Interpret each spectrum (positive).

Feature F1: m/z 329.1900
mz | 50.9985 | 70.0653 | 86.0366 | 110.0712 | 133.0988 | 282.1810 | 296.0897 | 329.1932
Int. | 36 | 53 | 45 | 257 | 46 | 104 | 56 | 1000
Fragments with one fitting formula: 110.0712 C5H8N3+, 70.0653 C4H8N+. Often a marker: 110.0712 (histidine immonium), 70.0653 (proline immonium); isomers are possible. Formula: undetermined. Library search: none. Eluted at 1.5 min.

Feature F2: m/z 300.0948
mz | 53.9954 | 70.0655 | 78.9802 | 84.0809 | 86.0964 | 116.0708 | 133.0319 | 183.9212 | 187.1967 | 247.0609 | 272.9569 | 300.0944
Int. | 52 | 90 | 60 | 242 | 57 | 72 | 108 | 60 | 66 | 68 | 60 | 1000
Fragments with one fitting formula: 116.0708 C5H10NO2+, 86.0964 C5H12N+, 84.0809 C5H10N+, 70.0655 C4H8N+. Often a marker: 86.0964 (leucine or isoleucine immonium), 84.0809 (lysine or pipecolate immonium), 70.0655 (proline immonium); isomers are possible. Formula: undetermined. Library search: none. Eluted at 1.4 min.

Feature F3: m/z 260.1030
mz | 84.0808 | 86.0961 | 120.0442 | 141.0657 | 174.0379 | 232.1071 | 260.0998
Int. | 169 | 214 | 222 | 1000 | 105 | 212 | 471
Neutral losses: CO to 232.1071. Candidate ion formulas, none certain: C13H14N3O3+ (score 0.79, explains 90%). If right, neutral C13H13N3O3, [M+H]+. Assuming C13H14N3O3+: peaks explained: 232.1071 C12H14N3O2+, 141.0657 C6H9N2O2+, 120.0442 C7H6NO+, 84.0808 C5H10N+. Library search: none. Eluted at 1.4 min.

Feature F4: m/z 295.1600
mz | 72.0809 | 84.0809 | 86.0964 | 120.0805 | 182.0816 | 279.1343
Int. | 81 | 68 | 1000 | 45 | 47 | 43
Fragments with one fitting formula: 86.0964 C5H12N+, 84.0809 C5H10N+, 72.0809 C4H10N+. Often a marker: 86.0964 (leucine or isoleucine immonium); isomers are possible. Candidate ion formulas, none certain: C10H23N4O6+ (score 0.11, explains 62%). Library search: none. Eluted at 1.2 min.

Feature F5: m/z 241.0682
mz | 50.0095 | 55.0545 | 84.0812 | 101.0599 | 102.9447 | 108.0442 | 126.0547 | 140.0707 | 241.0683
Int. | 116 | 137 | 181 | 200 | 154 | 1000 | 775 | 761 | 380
Fragments with one fitting formula: 108.0442 C6H6NO+, 101.0599 C5H9O2+, 55.0545 C4H7+. Formula: undetermined. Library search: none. Eluted at 1.3 min.

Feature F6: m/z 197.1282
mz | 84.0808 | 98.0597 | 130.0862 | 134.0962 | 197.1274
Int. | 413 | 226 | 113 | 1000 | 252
assignment | C5H10N+ | C5H8NO+ (loss of C5H9NO) | C6H12NO2+ (*CCCCC(N)C(=O)O) | C9H12N+ (loss of CH5NO2) | precursor
Likely alpha-Amino-1H-pyrrole-1-hexanoic acid, NC(CCCCn1cccc1)C(=O)O (C10H16N2O2, [M+H]+). Likely class: Carboxylic acids and derivatives. Confidence 0.71. Eluted at 1.4 min.
Possible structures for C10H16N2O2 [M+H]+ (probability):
  alpha-Amino-1H-pyrrole-1-hexanoic acid, NC(CCCCn1cccc1)C(=O)O (0.71)
  other (0.29)

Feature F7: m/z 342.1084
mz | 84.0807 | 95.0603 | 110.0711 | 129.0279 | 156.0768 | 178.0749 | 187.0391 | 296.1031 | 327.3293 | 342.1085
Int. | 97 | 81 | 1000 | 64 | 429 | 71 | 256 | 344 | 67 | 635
Neutral losses: CH2O2 to 296.1031. Fragments with one fitting formula: 156.0768 C6H10N3O2+, 110.0711 C5H8N3+, 95.0603 C5H7N2+, 84.0807 C5H10N+. Often a marker: 110.0711 (histidine immonium); isomers are possible. Formula: undetermined. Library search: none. Eluted at 1.5 min.

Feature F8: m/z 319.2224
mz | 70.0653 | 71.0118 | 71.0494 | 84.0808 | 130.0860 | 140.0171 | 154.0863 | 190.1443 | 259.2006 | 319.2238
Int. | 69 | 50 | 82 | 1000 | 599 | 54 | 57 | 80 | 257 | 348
assignment | C4H8N+ | C3H3O2+ | C4H7O+ | C5H10N+ | C6H12NO2+ | - | C8H12NO2+ | C9H20NO3+ | C13H27N2O3+ (loss of C2H4O2) | precursor
C15H31N2O5+; most likely C15H30N2O5 as [M+H]+. No structure assigned. Likely class: Carboxylic acids and derivatives. Confidence 0.90. Eluted at 1.3 min.
Possible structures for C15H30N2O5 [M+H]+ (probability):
  Pegvaliase, COCCOCCCCCC(=O)NCCCCC(N)C(=O)O (0.35)
  other (0.65)

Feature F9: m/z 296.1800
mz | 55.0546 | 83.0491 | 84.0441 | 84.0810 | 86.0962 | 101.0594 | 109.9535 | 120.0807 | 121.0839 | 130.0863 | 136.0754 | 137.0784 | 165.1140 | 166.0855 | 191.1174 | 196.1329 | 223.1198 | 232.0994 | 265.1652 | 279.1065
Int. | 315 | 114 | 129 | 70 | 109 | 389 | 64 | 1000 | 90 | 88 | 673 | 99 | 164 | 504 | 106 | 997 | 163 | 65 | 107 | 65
Fragments with one fitting formula: 136.0754 C8H10NO+, 130.0863 C6H12NO2+, 120.0807 C8H10N+, 101.0594 C5H9O2+, 86.0962 C5H12N+, 84.0810 C5H10N+, 84.0441 C4H6NO+, 83.0491 C5H7O+, 55.0546 C4H7+. Often a marker: 136.0754 (tyrosine immonium), 120.0807 (phenylalanine immonium); isomers are possible. Formula: undetermined. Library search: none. Eluted at 1.4 min.

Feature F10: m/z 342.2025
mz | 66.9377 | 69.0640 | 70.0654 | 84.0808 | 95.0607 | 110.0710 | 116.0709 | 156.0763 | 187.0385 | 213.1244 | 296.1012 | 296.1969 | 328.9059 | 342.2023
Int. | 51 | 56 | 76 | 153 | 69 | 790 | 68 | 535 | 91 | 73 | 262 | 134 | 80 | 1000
assignment | - | - | C4H8N+ | C5H10N+ | C5H7N2+ | C5H8N3+ | C5H10NO2+ | C6H10N3O2+ | C11H7O3+ | - | - | C15H26N3O3+ (loss of CH2O2) | - | precursor
Ion formula probably C16H28N3O5+. A better scan would help confirm this. Confidence 0.70. Eluted at 1.4 min.

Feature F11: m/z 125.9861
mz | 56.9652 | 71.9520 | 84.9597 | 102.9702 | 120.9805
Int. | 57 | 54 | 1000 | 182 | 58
Reads as calcium adduct ion (CaC3H4NO2+). Confidence 0.65. Eluted at 1.3 min.

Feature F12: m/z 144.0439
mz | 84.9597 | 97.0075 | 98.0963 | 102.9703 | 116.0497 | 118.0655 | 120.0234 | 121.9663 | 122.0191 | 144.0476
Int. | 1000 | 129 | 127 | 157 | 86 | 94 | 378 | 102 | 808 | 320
Ion formula probably C9H6NO+. A better scan would help confirm this. Much of the strong signal is not assigned to this ion. Eluted at 1.5 min.

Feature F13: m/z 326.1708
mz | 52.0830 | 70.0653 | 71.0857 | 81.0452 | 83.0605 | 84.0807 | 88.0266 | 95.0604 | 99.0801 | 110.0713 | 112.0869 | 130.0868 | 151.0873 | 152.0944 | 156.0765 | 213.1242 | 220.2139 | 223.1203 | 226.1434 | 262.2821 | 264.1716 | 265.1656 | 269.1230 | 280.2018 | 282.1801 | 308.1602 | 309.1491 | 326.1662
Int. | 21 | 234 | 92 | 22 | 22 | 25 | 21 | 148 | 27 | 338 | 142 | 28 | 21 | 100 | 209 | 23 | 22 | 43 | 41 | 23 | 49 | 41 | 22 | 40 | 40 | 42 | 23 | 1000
Neutral losses: H2O to 308.1602, CO2 to 282.1801. Candidate ion formulas, none certain: C15H24N3O5+ (score 0.88, explains 80%). If right, neutral C15H23N3O5, [M+H]+. Assuming C15H24N3O5+: peaks explained: 308.1602 C15H22N3O4+, 282.1801 C14H24N3O3+, 226.1434 C12H20NO3+, 156.0765 C6H10N3O2+, 151.0873 C8H11N2O+, 130.0868 C6H12NO2+, 112.0869 C5H10N3+, 110.0713 C5H8N3+, 99.0801 C6H11O+, 95.0604 C5H7N2+, 84.0807 C5H10N+, 83.0605 C4H7N2+, 81.0452 C4H5N2+, 71.0857 C5H11+, 70.0653 C4H8N+. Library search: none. Eluted at 1.2 min.

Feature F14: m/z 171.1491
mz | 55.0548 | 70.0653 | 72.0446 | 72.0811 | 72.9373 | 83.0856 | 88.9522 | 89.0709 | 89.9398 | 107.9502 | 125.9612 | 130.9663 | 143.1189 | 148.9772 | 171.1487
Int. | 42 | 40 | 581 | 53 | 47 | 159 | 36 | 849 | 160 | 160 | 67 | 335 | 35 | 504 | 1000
assignment | C4H7+ | C4H8N+ | C3H6NO+ (loss of C6H13N) | C4H10N+ (loss of C5H9NO) | - | C6H11+ (loss of C3H8N2O) | - | C3H9N2O+ (loss of C6H10) | - | - | - | - | - | - | precursor
[M+H]+ of C9H18N2O; best candidate, uncertain: 3-Cyclohexyl-1,1-dimethylurea, CN(C)C(=O)NC1CCCCC1. Confidence 0.59. Eluted at 1.2 min.
Possible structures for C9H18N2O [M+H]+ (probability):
  3-Cyclohexyl-1,1-dimethylurea, CN(C)C(=O)NC1CCCCC1 (0.59)
  other (0.41)

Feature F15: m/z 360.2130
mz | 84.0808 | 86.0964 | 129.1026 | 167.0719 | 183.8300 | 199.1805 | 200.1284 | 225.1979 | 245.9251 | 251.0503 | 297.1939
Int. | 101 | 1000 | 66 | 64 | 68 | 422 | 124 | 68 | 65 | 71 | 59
assignment | C5H10N+ | C5H12N+ | C6H13N2O+ | - | - | C11H23N2O+ | C10H18NO3+ | - | - | - | -
C16H30N3O6+; most likely C16H29N3O6 as [M+H]+. No structure assigned. Confidence 0.94. Eluted at 1.3 min.
Possible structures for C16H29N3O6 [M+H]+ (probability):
  Leu-Leu-Asp, CC(C)CC(N)C(=O)NC(CC(C)C)C(=O)NC(CC(=O)O)C(=O)O (0.16)
  other (0.84)

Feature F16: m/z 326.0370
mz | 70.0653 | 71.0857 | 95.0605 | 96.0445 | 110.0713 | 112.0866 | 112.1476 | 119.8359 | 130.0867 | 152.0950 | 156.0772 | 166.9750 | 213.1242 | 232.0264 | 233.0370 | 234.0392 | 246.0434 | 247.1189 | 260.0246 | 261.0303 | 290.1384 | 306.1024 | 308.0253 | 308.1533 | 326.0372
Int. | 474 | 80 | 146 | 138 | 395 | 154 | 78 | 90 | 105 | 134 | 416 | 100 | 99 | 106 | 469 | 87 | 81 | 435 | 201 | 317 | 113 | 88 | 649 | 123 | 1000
Ion formula C11H12N5O3S2+; adduct and structure open. Eluted at 1.4 min.

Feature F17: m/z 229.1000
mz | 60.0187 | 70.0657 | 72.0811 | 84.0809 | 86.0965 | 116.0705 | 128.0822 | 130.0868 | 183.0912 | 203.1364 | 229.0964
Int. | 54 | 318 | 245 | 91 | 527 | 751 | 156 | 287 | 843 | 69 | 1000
Fragments with one fitting formula: 130.0868 C6H12NO2+, 116.0705 C5H10NO2+, 86.0965 C5H12N+, 84.0809 C5H10N+, 72.0811 C4H10N+, 70.0657 C4H8N+. Often a marker: 86.0965 (leucine or isoleucine immonium), 70.0657 (proline immonium); isomers are possible. Formula: undetermined. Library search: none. Eluted at 1.3 min.

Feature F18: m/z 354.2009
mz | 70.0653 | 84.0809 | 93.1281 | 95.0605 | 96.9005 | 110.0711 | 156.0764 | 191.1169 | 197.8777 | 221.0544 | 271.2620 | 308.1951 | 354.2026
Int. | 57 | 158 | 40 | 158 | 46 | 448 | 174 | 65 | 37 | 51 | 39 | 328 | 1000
assignment | C4H8N+ | C5H10N+ | - | C5H7N2+ | - | C5H8N3+ | C6H10N3O2+ | C11H15N2O+ | - | - | - | - | precursor
C17H28N3O5+; most likely C17H27N3O5 as [M+H]+. No structure assigned. Confidence 0.89. Eluted at 1.2 min.
Possible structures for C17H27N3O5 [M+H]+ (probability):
  O=C(O)CCCCCCCCCC(=O)NC(Cc1cnc[nH]1)C(=O)O (in silico) (0.19)
  other (0.81)

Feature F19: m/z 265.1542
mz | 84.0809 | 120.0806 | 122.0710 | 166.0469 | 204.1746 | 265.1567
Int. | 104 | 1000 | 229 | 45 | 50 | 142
assignment | C5H10N+ | C8H10N+ | - | - | - | precursor
Likely Phenylalanylvaline, CC(C)C(NC(=O)C(N)Cc1ccccc1)C(=O)O or a close isomer (C14H20N2O3, [M+H]+). Likely class: Carboxylic acids and derivatives. Confidence 0.86. Eluted at 1.4 min.
Possible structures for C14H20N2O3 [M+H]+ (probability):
  Phenylalanylvaline, CC(C)C(NC(=O)C(N)Cc1ccccc1)C(=O)O (0.86)
  other (0.14)

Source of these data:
Organism: Mus musculus
Instrument: Q Exactive
Study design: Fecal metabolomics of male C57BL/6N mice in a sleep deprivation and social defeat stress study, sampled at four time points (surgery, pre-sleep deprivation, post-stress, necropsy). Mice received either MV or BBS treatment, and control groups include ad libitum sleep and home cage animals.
Run details: strain: C57BL/6N; latitude and longitude as deposited: 42.06 N, 87.67 W; method: C18 reverse phase, positive mode, Q Exactive; material: stool; treatment: MV; sleep: ad libitum; extract: methanol-water (1:1); time: post stress
Dataset: ONR Primary - Stool
Accession: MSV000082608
